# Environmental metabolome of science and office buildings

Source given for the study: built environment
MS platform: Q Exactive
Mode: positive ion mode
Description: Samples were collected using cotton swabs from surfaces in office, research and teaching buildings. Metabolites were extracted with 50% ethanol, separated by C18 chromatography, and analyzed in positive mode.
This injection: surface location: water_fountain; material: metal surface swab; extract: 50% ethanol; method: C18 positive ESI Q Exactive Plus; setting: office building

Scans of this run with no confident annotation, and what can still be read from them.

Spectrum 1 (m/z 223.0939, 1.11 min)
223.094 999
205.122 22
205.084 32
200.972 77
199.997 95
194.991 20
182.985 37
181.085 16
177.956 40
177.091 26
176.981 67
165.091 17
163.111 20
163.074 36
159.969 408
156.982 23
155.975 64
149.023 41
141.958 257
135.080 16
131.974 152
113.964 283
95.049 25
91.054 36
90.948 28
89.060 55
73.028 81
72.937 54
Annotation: Best ion formula, uncertain: C10H16NaO4+. This ion alone may not settle the call. Much of the strong signal is not assigned to this ion.

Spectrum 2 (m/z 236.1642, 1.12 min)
236.164 999 C14H22NO2+ (precursor)
212.964 44
144.102 231 C7H14NO2+ loss of C7H8
136.112 36 C9H14N+
101.060 62 C5H9O2+
92.057 21
91.054 612 C7H7+
87.044 17
Annotation: Ion C14H22NO2+, likely [M]+ of C14H22NO2; structure open. Estimated probability 0.71.
Structure candidates for C14H22NO2 [M]+, most likely first: C[N+](C)(CCCCC(=O)O)Cc1ccccc1 (in silico) (0.17); other (0.83)

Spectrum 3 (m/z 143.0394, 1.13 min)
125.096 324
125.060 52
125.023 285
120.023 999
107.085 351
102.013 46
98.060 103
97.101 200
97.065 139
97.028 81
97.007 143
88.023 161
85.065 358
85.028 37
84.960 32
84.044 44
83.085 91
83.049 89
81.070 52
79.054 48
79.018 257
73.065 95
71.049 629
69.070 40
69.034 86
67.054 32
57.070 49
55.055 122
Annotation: By mass alone: 98.060 C5H8NO+, 97.065 C6H9O+, 83.049 C5H7O+, 81.070 C6H9+, 71.049 C4H7O+, 69.034 C4H5O+.

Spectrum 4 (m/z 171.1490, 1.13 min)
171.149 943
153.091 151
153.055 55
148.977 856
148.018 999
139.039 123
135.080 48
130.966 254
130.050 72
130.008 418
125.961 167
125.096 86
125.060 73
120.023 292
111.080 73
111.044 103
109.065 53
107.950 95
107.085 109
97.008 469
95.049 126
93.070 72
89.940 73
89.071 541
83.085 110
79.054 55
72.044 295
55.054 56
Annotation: Best ion formula, uncertain: C9H19N2O+. A better scan would help confirm this. Much of the strong signal is not assigned to this ion.

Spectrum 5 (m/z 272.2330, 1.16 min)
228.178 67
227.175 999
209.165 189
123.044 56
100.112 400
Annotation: Ranked ion formulas (unconfirmed): C14H30N3O2+, score 0.48. Neutral losses: C2H7N to 227.175. By mass alone: 100.112 C6H14N+.

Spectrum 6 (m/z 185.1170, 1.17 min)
167.107 559 C10H15O2+ loss of H2O
167.070 214
166.095 125
162.007 150
154.062 211
153.054 705
149.096 264 C10H13O+ loss of 2 H2O
143.997 362
139.112 117 C9H15O+ loss of CH2O2
139.075 255 C8H11O2+ loss of C2H6O
131.086 128 C10H11+ loss of 3 H2O
126.063 149
125.096 302 C8H13O+ loss of C2H4O2
125.060 595 C7H9O2+ loss of C3H8O
123.080 158 C8H11O+ loss of C2H6O2
121.101 234 C9H13+ loss of CH2O2 + H2O
120.981 169
117.980 133
111.080 135 C7H11O+ loss of C3H6O2
109.065 476 C7H9O+ loss of C3H8O2
107.085 334 C8H11+ loss of C2H6O3
102.970 313
97.065 159 C6H9O+ loss of C4H8O2
95.085 145 C7H11+ loss of C3H6O3
93.070 154 C7H9+ loss of C3H8O3
85.065 548 C5H9O+
84.960 999
81.070 168 C6H9+
Annotation: Ion C10H17O3+, likely [M+H]+ of C10H16O3; structure open. Estimated probability 0.84.

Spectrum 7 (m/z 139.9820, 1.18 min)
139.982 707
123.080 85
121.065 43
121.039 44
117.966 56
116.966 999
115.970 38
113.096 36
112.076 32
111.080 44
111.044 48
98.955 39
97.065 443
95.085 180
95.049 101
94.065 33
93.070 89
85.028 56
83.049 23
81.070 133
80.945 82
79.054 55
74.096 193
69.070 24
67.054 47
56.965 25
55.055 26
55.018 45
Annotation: Not annotated.

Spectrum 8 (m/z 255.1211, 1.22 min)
255.120 999 C11H20NaO5+ (precursor)
237.110 195 C11H18NaO4+ loss of H2O
223.093 98 C10H16NaO4+ loss of CH4O
219.102 112
195.101 81 C11H15O3+ loss of H5NaO2
191.107 97
177.091 84 C11H13O2+ loss of H7NaO3
151.096 595 C6H15O4+
135.117 84 C10H15+
133.086 105 C6H13O3+
130.086 276
125.015 136
109.101 106 C8H13+
109.065 119 C7H9O+
107.085 84 C8H11+
99.044 90 C5H7O2+
97.065 83 C6H9O+
95.085 127 C7H11+
95.049 121 C6H7O+
93.070 92 C7H9+
91.054 97 C7H7+
89.060 359 C4H9O2+
87.044 273 C4H7O2+
83.086 115 C6H11+
81.070 141 C6H9+
71.086 93 C5H11+
69.070 80 C5H9+
57.070 83 C4H9+
Annotation: Best ion formula, uncertain: C11H20NaO5+. This spectrum alone may not be enough to confirm it. Estimated probability 0.59.

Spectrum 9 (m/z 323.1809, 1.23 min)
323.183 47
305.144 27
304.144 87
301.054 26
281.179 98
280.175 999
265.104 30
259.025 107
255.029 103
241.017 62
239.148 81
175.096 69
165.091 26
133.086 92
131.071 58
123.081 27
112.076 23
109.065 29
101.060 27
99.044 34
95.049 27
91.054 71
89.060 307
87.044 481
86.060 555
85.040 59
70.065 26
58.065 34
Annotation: Ranked ion formulas (unconfirmed): C13H27N2O7+, score 0.39. Neutral losses: HNCO to 280.175. By mass alone: 133.086 C6H13O3+, 131.071 C6H11O3+, 91.054 C7H7+, 89.060 C4H9O2+, 87.044 C4H7O2+, 86.060 C4H8NO+, 85.040 C3H5N2O+. Possible markers: 89.060 (polyethylene glycol unit).

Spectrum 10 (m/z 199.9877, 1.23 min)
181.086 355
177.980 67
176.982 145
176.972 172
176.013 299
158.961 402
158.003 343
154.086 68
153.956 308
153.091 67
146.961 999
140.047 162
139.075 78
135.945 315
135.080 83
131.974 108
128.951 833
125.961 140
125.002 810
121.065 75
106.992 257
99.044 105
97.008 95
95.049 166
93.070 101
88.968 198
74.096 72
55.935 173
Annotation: Reads as iron adduct ion (FeC5H8N2O3+). Estimated probability 0.95.

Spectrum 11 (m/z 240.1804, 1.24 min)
223.132 94
223.095 130
218.062 161
209.057 151
199.996 104
195.123 432 C8H19O5+ loss of C2H7N
181.085 181
181.049 205
170.976 78
163.075 156
155.070 87
140.047 119
135.080 91
133.086 430
123.080 85 C8H11O+
111.080 107 C7H11O+
109.065 93 C7H9O+
107.086 113 C8H11+
105.034 91
99.044 211 C5H7O2+
97.065 92 C6H9O+
95.085 130 C7H11+
95.049 143 C6H7O+
93.070 105 C7H9+
89.060 999 C4H9O2+
81.070 106 C6H9+
73.028 96 C3H5O2+
67.054 78 C5H7+
Annotation: Ion C10H26NO5+, likely [M+NH4]+ of C10H22O5; structure open. A better scan would help confirm this. Estimated probability 0.81.

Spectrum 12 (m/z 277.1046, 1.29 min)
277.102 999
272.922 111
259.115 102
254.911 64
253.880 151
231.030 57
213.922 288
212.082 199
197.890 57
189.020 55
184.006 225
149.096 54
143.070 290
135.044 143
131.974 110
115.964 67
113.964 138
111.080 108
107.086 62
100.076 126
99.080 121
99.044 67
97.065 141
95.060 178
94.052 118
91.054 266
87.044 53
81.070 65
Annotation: By mass alone: 149.096 C10H13O+, 143.070 C7H11O3+, 111.080 C7H11O+, 107.086 C8H11+, 100.076 C5H10NO+, 99.080 C6H11O+, 99.044 C5H7O2+, 97.065 C6H9O+, 95.060 C5H7N2+, 91.054 C7H7+, 87.044 C4H7O2+, 81.070 C6H9+. Possible markers: 91.054 (benzyl or tropylium).

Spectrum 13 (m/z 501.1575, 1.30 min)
501.157 999 C20H30NaO13+ (precursor)
471.109 19 C18H24NaO13+ loss of C2H6
369.114 15 C15H22NaO9+
317.083 17 C11H18NaO9+
262.979 11
224.874 9
215.051 13
140.069 79
137.060 140 C8H9O2+
Annotation: Tentatively Kelampayoside A, COc1cc(OC2OC(COC3OCC(O)(CO)C3O)C(O)C(O)C2O)cc(OC)c1OC or a related isomer (C20H30O13, [M+Na]+). Estimated probability 0.66.
Structure candidates for C20H30O13 [M+Na]+, most likely first: Kelampayoside A, COc1cc(OC2OC(COC3OCC(O)(CO)C3O)C(O)C(O)C2O)cc(OC)c1OC (0.14); COc1cc(OC2OC(COC3OCC(O)C(O)C3O)C(O)C(O)C2O)cc(OC)c1OC (0.04); other (0.82)

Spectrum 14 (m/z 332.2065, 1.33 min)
332.207 39 C16H30NO6+ (precursor)
308.898 28
288.099 32
273.131 33
167.070 345 C9H11O3+
150.063 51
149.060 999 C9H9O2+
139.039 28
137.060 309 C8H9O2+
105.033 65 C7H5O+
Annotation: Ion C16H30NO6+, likely [M+NH4]+ of C16H26O6; structure open. A better scan would help confirm this. Estimated probability 0.72.

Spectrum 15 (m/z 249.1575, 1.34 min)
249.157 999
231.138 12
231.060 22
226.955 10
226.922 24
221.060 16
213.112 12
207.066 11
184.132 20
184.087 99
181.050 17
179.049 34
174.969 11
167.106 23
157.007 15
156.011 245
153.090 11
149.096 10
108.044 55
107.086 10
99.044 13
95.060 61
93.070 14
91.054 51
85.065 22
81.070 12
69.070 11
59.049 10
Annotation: Best ion formula, uncertain: C12H22N2NaO2+. This ion alone may not settle the call.
